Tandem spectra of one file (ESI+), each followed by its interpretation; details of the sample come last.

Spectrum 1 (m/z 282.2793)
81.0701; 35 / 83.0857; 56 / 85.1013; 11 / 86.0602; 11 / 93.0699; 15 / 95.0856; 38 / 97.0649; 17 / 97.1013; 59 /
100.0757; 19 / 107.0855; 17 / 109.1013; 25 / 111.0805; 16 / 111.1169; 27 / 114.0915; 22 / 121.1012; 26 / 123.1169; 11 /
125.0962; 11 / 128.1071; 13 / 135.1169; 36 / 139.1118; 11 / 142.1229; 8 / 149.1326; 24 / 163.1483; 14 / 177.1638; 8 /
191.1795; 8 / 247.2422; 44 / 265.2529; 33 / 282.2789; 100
A weak lead: FA 18:1 amide, C18H35NO, [M+H]+. Confidence 0.64. Retention 682 s.
Annotated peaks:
81.0701 C6H9+
83.0857 C6H11+
85.1013 C6H13+
86.0602 C4H8NO+
93.0699 C7H9+
95.0856 C7H11+
97.0649 C6H9O+
97.1013 C7H13+
100.0757 C5H10NO+
107.0855 C8H11+
109.1013 C8H13+
111.0805 C7H11O+
111.1169 C8H15+
114.0915 C6H12NO+
121.1012 C9H13+
123.1169 C9H15+
125.0962 C8H13O+
128.1071 C7H14NO+
135.1169 C10H15+
139.1118 C9H15O+
142.1229 C8H16NO+
149.1326 C11H17+
247.2422 C18H31+
265.2529 C18H33O+
282.2789 precursor

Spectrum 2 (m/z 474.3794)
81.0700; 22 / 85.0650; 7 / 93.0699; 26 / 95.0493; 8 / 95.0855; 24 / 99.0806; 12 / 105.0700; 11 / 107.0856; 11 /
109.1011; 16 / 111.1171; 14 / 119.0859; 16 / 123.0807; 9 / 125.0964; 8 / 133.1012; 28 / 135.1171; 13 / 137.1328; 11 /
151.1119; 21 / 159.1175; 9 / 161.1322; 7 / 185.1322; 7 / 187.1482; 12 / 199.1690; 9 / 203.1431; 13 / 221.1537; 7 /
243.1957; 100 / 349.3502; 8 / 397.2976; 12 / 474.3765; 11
Ion formula probably C26H52NO6+. This scan alone may not settle the call. Confidence 0.74. Retention 682 s.
Annotated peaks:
81.0700 C6H9+
85.0650 C5H9O+
93.0699 C7H9+
95.0493 C6H7O+
95.0855 C7H11+
99.0806 C6H11O+
105.0700 C8H9+
107.0856 C8H11+
109.1011 C8H13+
111.1171 C8H15+
119.0859 C9H11+
123.0807 C8H11O+
125.0964 C8H13O+
133.1012 C10H13+
135.1171 C10H15+
137.1328 C10H17+
151.1119 C10H15O+
159.1175 C12H15+
161.1322 C12H17+
185.1322 C14H17+
187.1482 C14H19+
199.1690 C12H23O2+
203.1431 C14H19O+
221.1537 C14H21O2+
243.1957 C14H27O3+
474.3765 precursor

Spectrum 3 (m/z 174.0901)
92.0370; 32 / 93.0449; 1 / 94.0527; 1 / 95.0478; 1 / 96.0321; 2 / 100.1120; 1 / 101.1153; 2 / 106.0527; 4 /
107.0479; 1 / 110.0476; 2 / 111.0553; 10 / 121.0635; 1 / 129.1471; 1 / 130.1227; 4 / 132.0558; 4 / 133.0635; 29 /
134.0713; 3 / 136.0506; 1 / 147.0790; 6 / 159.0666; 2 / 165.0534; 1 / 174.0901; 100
Neutral losses: HCN to 147.0790. Fragments with one fitting formula: 159.0666 C8H7N4+, 134.0713 C7H8N3+, 132.0558 C7H6N3+. Formula: undetermined. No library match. Retention 685 s.

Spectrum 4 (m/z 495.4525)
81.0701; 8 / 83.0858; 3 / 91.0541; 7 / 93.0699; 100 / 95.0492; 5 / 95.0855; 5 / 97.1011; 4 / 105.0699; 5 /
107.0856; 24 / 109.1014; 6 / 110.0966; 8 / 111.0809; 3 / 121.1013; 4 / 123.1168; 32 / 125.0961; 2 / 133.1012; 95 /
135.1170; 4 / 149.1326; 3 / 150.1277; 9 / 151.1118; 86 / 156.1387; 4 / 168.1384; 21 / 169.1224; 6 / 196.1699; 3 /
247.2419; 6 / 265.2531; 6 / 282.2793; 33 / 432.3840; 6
Ion formula probably C30H59N2O3+. This ion alone may not settle the call. Confidence 0.83. Retention 689 s.
Annotated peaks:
81.0701 C6H9+
91.0541 C7H7+
93.0699 C7H9+
95.0492 C6H7O+
95.0855 C7H11+
97.1011 C7H13+
105.0699 C8H9+
107.0856 C8H11+
109.1014 C8H13+
110.0966 C7H12N+
123.1168 C9H15+
133.1012 C10H13+
150.1277 C10H16N+
151.1118 C10H15O+
168.1384 C10H18NO+
169.1224 C10H17O2+
247.2419 C18H31+
265.2531 C18H33O+
282.2793 C18H36NO+
432.3840 C28H50NO2+

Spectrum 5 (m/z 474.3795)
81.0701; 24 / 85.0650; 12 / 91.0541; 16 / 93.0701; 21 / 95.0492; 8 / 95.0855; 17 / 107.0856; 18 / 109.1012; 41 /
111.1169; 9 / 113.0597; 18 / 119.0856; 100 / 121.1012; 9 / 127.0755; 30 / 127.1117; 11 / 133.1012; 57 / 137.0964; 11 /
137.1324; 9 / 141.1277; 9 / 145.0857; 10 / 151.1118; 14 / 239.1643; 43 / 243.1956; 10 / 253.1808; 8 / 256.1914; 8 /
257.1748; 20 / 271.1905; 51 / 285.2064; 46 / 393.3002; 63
Ion C26H52NO6+, likely [M+NH4]+ of C26H48O6; structure open. This scan alone may not settle the call. Confidence 0.75. Retention 689 s.
Annotated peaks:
81.0701 C6H9+
85.0650 C5H9O+
91.0541 C7H7+
93.0701 C7H9+
95.0492 C6H7O+
95.0855 C7H11+
107.0856 C8H11+
109.1012 C8H13+
111.1169 C8H15+
113.0597 C6H9O2+
119.0856 C9H11+
121.1012 C9H13+
127.0755 C7H11O2+
127.1117 C8H15O+
133.1012 C10H13+
137.0964 C9H13O+
137.1324 C10H17+
141.1277 C9H17O+
145.0857 C7H13O3+
151.1118 C10H15O+
239.1643 C14H23O3+
243.1956 C14H27O3+
253.1808 C15H25O3+
256.1914 C14H26NO3+
257.1748 C14H25O4+
271.1905 C15H27O4+
285.2064 C16H29O4+
393.3002 C24H41O4+

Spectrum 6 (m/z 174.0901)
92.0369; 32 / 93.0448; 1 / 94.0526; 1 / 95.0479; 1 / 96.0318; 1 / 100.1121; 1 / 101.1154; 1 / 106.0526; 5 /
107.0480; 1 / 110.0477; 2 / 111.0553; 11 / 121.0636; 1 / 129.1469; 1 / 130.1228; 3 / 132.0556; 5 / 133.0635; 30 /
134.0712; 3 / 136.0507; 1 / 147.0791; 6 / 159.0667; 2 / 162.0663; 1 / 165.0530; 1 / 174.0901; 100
Neutral losses: HCN to 147.0791. Fragments with one fitting formula: 134.0712 C7H8N3+, 132.0556 C7H6N3+. Formula: undetermined. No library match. Retention 692 s.

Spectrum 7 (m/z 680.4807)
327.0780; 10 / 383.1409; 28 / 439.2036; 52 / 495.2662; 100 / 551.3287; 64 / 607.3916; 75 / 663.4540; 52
[M+NH4]+ of C42H63O4P, probably Tris(2,4-di-tert-butylphenyl)phosphate, CC(C)(C)c1ccc(OP(=O)(Oc2ccc(C(C)(C)C)cc2C(C)(C)C)Oc2ccc(C(C)(C)C)cc2C(C)(C)C)c(C(C)(C)C)c1. Confidence 0.71. Retention 693 s.
Annotated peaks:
327.0780 C18H16O4P+
383.1409 C22H24O4P+
439.2036 C26H32O4P+
495.2662 C30H40O4P+
551.3287 C34H48O4P+
607.3916 C38H56O4P+
663.4540 C42H64O4P+
Candidates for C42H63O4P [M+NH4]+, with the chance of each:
Tris(2,4-di-tert-butylphenyl)phosphate, CC(C)(C)c1ccc(OP(=O)(Oc2ccc(C(C)(C)C)cc2C(C)(C)C)Oc2ccc(C(C)(C)C)cc2C(C)(C)C)c(C(C)(C)C)c1: 0.71
tris(3,5-ditert-butylphenyl) phosphate, CC(C)(C)c1cc(OP(=O)(Oc2cc(C(C)(C)C)cc(C(C)(C)C)c2)Oc2cc(C(C)(C)C)cc(C(C)(C)C)c2)cc(C(C)(C)C)c1: 0.04
other: 0.25

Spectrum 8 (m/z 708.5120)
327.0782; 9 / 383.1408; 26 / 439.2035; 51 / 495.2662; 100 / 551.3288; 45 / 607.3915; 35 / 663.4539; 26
Reads as siloxane background ion. This scan alone may not settle the call. Confidence 0.93. Retention 696 s.

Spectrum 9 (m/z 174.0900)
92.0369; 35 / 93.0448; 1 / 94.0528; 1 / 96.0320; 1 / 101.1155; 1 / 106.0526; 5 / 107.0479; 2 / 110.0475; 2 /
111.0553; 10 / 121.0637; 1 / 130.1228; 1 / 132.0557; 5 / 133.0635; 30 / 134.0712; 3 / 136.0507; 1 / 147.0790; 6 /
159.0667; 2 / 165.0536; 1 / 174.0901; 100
Neutral losses: HCN to 147.0790. Fragments with one fitting formula: 134.0712 C7H8N3+, 132.0557 C7H6N3+. Formula: undetermined. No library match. Retention 698 s.

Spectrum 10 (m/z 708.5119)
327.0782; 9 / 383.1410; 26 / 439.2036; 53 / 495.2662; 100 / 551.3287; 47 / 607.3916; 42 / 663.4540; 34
Reads as siloxane background ion. This scan alone may not settle the call. Confidence 0.93. Retention 702 s.

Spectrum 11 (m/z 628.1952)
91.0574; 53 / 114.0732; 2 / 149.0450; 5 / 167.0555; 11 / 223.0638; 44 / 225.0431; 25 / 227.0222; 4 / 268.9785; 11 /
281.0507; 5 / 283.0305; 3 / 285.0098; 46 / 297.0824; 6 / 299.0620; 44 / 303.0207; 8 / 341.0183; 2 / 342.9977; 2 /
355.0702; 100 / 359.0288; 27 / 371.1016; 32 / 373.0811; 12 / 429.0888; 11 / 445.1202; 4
Reads as siloxane background ion. Confidence 0.95. Retention 703 s.

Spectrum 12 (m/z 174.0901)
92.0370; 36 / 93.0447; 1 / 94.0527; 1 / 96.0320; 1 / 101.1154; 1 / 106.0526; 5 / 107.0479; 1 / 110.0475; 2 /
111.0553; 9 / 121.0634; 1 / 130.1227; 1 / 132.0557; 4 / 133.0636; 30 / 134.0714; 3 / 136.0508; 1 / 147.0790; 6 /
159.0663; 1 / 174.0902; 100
Neutral losses: HCN to 147.0790. Fragments with one fitting formula: 134.0714 C7H8N3+, 132.0557 C7H6N3+. Formula: undetermined. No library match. Retention 704 s.

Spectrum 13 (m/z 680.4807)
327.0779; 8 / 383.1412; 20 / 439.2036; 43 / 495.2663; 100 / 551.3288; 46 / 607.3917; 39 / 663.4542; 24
[M+NH4]+ of C42H63O4P, probably Tris(2,4-di-tert-butylphenyl)phosphate, CC(C)(C)c1ccc(OP(=O)(Oc2ccc(C(C)(C)C)cc2C(C)(C)C)Oc2ccc(C(C)(C)C)cc2C(C)(C)C)c(C(C)(C)C)c1. Confidence 0.84. Retention 705 s.
Annotated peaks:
327.0779 C18H16O4P+
383.1412 C22H24O4P+
439.2036 C26H32O4P+
495.2663 C30H40O4P+
551.3288 C34H48O4P+
607.3917 C38H56O4P+
663.4542 C42H64O4P+
Candidates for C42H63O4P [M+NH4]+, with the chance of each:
Tris(2,4-di-tert-butylphenyl)phosphate, CC(C)(C)c1ccc(OP(=O)(Oc2ccc(C(C)(C)C)cc2C(C)(C)C)Oc2ccc(C(C)(C)C)cc2C(C)(C)C)c(C(C)(C)C)c1: 0.84
other: 0.16

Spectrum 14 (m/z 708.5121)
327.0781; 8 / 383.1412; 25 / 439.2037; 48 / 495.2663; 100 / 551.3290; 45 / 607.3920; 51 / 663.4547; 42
Reads as siloxane background ion. This scan alone may not settle the call. Confidence 0.93. Retention 708 s.

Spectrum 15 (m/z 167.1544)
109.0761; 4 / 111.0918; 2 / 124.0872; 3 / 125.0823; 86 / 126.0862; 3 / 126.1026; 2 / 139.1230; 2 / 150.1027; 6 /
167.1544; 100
Ion formula probably C10H19N2+. The call may need more than this one scan. Retention 709 s.

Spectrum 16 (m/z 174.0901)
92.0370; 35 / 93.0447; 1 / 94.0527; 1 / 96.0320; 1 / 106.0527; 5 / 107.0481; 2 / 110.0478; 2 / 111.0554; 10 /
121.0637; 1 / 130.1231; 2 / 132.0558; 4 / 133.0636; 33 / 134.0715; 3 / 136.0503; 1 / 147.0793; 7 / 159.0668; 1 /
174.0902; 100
Neutral losses: HCN to 147.0793. Fragments with one fitting formula: 134.0715 C7H8N3+, 132.0558 C7H6N3+. Formula: undetermined. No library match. Retention 710 s.

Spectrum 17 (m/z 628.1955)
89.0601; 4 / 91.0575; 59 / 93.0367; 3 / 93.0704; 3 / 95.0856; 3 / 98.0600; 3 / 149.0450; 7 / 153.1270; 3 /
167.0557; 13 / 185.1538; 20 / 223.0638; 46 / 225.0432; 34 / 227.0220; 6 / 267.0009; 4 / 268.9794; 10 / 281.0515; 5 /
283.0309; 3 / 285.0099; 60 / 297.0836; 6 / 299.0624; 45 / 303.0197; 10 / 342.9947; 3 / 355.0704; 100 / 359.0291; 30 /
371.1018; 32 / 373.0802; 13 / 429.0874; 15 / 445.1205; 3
Reads as siloxane background ion. Confidence 0.95. Retention 710 s.

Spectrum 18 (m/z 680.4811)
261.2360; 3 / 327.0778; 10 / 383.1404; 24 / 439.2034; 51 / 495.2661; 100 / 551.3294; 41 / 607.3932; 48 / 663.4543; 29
[M+NH4]+ of C42H63O4P, probably Tris(2,4-di-tert-butylphenyl)phosphate, CC(C)(C)c1ccc(OP(=O)(Oc2ccc(C(C)(C)C)cc2C(C)(C)C)Oc2ccc(C(C)(C)C)cc2C(C)(C)C)c(C(C)(C)C)c1. Confidence 0.84. Retention 711 s.
Annotated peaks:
327.0778 C18H16O4P+
383.1404 C22H24O4P+
439.2034 C26H32O4P+
495.2661 C30H40O4P+
551.3294 C34H48O4P+
607.3932 C38H56O4P+
663.4543 C42H64O4P+
Candidates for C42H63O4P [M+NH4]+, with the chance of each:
Tris(2,4-di-tert-butylphenyl)phosphate, CC(C)(C)c1ccc(OP(=O)(Oc2ccc(C(C)(C)C)cc2C(C)(C)C)Oc2ccc(C(C)(C)C)cc2C(C)(C)C)c(C(C)(C)C)c1: 0.84
other: 0.16

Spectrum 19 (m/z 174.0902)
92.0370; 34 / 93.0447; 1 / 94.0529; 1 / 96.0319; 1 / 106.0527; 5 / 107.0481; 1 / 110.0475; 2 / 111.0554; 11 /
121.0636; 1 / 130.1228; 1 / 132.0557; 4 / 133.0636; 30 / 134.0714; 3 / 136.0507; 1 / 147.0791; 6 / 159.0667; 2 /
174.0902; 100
Neutral losses: HCN to 147.0791. Fragments with one fitting formula: 134.0714 C7H8N3+, 132.0557 C7H6N3+. Formula: undetermined. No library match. Retention 716 s.

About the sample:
Source given for the study: environmental samples
Mass spectrometer: Q Exactive
Study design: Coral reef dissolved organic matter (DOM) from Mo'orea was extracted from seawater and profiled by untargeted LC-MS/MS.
Setting: coral reef, Mo'orea
Method: Q Exactive LC-MS/MS, PPL extract
Material: seawater DOM (PPL extract)
Dataset: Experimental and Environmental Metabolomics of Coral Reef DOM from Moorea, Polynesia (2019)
